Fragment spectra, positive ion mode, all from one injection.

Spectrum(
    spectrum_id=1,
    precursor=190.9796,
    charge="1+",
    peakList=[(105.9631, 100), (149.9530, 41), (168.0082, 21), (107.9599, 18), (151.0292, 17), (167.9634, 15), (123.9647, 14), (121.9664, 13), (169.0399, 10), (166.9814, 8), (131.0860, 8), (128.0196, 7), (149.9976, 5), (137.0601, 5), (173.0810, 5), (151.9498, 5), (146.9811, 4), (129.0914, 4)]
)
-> Likely inorganic or metal-containing ion. A better scan would help confirm this. Estimated probability 0.78. Retention 540 s.

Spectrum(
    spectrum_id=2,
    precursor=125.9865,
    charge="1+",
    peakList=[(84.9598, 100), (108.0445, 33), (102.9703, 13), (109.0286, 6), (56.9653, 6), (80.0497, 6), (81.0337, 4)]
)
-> Likely calcium adduct ion: CaC3H4NO2+. Estimated probability 0.65. Retention 536 s.

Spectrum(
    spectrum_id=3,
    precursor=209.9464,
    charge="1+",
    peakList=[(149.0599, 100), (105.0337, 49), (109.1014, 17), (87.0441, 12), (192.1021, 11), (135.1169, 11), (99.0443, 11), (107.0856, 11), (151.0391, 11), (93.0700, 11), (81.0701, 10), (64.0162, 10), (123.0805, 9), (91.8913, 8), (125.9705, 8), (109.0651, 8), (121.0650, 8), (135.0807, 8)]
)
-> No annotation. Retention 535 s.

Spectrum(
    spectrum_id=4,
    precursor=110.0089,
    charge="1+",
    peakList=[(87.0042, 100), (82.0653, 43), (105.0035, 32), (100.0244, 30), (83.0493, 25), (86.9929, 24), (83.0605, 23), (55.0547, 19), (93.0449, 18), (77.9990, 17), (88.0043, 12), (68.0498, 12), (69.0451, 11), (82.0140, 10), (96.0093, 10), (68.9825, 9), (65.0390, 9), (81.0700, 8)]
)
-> Likely magnesium adduct ion: MgC3H4NO2+. Estimated probability 0.79. Retention 541 s.

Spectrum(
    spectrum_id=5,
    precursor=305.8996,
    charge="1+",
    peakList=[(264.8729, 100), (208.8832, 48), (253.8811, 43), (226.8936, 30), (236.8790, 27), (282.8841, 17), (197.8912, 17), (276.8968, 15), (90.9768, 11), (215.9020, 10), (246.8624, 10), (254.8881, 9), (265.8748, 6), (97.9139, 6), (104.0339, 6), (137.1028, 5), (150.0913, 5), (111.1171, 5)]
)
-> Likely inorganic or metal-containing ion. Estimated probability 0.80. Retention 535 s.

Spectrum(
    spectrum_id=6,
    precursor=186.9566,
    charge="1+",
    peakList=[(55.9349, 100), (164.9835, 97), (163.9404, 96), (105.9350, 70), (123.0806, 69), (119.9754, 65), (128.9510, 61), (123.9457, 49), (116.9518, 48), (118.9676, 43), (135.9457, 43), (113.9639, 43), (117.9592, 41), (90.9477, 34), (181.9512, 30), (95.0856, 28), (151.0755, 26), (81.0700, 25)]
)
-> Likely inorganic or metal-containing ion. Estimated probability 0.80. Retention 541 s.

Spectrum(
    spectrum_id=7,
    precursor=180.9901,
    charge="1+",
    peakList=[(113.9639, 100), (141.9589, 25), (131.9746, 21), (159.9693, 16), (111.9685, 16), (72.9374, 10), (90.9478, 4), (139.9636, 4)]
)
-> Likely inorganic or metal-containing ion. Estimated probability 0.80. Retention 543 s.

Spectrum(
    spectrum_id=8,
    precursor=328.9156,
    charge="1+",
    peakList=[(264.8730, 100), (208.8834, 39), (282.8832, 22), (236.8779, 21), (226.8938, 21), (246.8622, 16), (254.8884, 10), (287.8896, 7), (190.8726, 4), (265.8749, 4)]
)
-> Likely inorganic or metal-containing ion. Estimated probability 0.80. Retention 542 s.

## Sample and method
Acquired on: Q Exactive
Study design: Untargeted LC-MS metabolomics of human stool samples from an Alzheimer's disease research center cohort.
Sample: run type: blank
Project: U19 Stanford ADRC Samples
